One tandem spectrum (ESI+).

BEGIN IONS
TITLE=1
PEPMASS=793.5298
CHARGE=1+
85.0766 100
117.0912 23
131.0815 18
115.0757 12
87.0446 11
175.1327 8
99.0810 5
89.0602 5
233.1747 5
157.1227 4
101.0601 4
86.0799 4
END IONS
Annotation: Best ion formula, uncertain: C41H77O14+. Another ion of the same compound would help confirm this. Much of the strong signal is not assigned to this ion. RT 369 s.

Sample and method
Listed for the study as a whole: Homo sapiens, environmental samples
Mass spectrometer: Orbitrap (Q-Exactive)
Study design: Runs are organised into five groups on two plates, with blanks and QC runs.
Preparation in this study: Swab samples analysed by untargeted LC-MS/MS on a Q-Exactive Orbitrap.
Material: swab
Accession: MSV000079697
